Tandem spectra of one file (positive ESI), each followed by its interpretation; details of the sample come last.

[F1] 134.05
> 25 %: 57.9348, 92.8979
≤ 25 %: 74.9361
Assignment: Reads as inorganic or metal-containing ion. This scan alone may not settle the call. tR 10.8 min.

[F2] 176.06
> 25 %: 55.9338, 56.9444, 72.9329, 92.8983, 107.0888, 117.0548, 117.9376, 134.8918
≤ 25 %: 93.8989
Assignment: Reads as inorganic or metal-containing ion. tR 11.1 min.

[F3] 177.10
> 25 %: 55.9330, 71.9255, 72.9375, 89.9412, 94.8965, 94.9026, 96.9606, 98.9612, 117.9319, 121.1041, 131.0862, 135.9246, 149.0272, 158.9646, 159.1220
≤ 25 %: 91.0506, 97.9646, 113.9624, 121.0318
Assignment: Reads as inorganic or metal-containing ion. This scan alone may not settle the call. tR 11.0 min.

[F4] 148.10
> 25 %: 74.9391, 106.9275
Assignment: Reads as inorganic or metal-containing ion. This scan alone may not settle the call. tR 11.0 min.

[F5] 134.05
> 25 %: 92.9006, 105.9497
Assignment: Reads as inorganic or metal-containing ion. This scan alone may not settle the call. tR 10.8 min.

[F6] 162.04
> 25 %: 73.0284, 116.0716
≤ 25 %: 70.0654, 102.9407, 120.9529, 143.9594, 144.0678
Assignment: Formula: undetermined. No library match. tR 10.9 min.

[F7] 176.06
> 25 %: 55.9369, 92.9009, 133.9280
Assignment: Reads as inorganic or metal-containing ion. This scan alone may not settle the call. tR 11.1 min.

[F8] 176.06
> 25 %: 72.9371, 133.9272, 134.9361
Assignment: Reads as inorganic or metal-containing ion. This scan alone may not settle the call. tR 10.9 min.

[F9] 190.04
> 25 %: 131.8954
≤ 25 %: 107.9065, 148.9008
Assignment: Reads as inorganic or metal-containing ion. This scan alone may not settle the call. tR 10.7 min.

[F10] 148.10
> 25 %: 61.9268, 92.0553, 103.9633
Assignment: Reads as inorganic or metal-containing ion. This scan alone may not settle the call. tR 10.7 min.

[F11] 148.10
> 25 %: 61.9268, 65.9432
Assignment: Reads as inorganic or metal-containing ion. This scan alone may not settle the call. tR 10.8 min.

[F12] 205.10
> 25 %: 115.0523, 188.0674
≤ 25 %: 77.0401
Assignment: Reads as inorganic or metal-containing ion. This scan alone may not settle the call. tR 10.8 min.

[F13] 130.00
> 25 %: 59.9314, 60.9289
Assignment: Reads as inorganic or metal-containing ion. This scan alone may not settle the call. tR 10.8 min.

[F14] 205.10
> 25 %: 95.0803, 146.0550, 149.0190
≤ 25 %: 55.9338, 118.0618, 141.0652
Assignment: Reads as inorganic or metal-containing ion. This scan alone may not settle the call. tR 10.9 min.

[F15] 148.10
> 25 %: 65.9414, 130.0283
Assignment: Reads as inorganic or metal-containing ion. This scan alone may not settle the call. tR 10.8 min.

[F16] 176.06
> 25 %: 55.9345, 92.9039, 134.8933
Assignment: Reads as inorganic or metal-containing ion. This scan alone may not settle the call. tR 10.7 min.

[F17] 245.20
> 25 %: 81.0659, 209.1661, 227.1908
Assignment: Reads as inorganic or metal-containing ion. This scan alone may not settle the call. tR 10.8 min.

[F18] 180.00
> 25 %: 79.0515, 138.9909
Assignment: Reads as inorganic or metal-containing ion. This scan alone may not settle the call. tR 10.9 min.

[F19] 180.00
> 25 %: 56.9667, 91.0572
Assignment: Reads as inorganic or metal-containing ion. This scan alone may not settle the call. tR 10.6 min.

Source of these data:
Organism or sample type: Mus musculus
MS platform: ABI Sciex 5600 TripleTOF
Sample metadata: material: serum; genotype: wild type; treatment: PCB126; chromatography: Reversed phase; ACQUITY UPLC BEH C18 (100 x 2.1mm,1.7um)
Data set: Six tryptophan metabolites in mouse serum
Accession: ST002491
